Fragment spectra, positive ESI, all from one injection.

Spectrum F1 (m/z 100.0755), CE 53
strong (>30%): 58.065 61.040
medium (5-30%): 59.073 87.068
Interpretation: Likely formula C5H9NO ([M+H]+, ion C5H10NO+). Much of the strong signal is not assigned to this ion. Retention time: 21 s.

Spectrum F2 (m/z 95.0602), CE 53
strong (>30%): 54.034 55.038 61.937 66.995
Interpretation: Tentative composition C5H7N2+. Much of the strong signal is not assigned to this ion. Retention time: 11 s.

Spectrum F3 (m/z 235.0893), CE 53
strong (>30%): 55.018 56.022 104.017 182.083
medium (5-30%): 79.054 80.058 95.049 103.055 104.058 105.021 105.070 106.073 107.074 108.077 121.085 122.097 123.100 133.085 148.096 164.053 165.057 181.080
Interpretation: Tentative composition C12H15N2OS+. Retention time: 56 s.
Ranked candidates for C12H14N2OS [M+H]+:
- 2-(2,6-dimethylphenyl)imino-1,3-thiazinan-4-one, Cc1cccc(C)c1N=C1NC(=O)CCS1, p=0.39
- 2-(2,4-dimethylphenyl)imino-1,3-thiazinan-4-one, Cc1ccc(N=C2NC(=O)CCS2)c(C)c1, p=0.12
- none of these, p=0.49

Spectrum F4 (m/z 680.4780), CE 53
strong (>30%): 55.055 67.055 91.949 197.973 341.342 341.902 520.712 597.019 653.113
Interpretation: Composition C42H67NO4P+; not identified further. This scan alone may not settle the call. Much of the strong signal is not assigned to this ion. Retention time: 56 s.

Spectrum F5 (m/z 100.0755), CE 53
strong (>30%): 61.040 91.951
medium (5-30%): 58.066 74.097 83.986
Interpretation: Composition C5H10NO+; not identified further. This scan alone may not settle the call. Much of the strong signal is not assigned to this ion. Retention time: 39 s.

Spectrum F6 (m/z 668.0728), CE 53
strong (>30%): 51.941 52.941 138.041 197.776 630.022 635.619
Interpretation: Reads as inorganic or metal-containing ion. Retention time: 39 s.

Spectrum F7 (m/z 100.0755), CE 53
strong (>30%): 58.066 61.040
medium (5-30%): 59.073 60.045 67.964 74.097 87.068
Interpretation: Likely formula C5H9NO ([M+H]+, ion C5H10NO+). Much of the strong signal is not assigned to this ion. Retention time: 14 s.

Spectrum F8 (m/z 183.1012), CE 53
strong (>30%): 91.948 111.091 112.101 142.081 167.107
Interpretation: Tentative composition C10H15O3+. Much of the strong signal is not assigned to this ion. Retention time: 47 s.

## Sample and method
Sample origin: Rattus norvegicus
Mass spectrometer: Thermo Q Exactive Orbitrap
Material: serum
Time: 3 weeks treatment
Health: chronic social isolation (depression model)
Treatment: vehicle (saline)
Sample: group: Chronic social isolation
Dataset: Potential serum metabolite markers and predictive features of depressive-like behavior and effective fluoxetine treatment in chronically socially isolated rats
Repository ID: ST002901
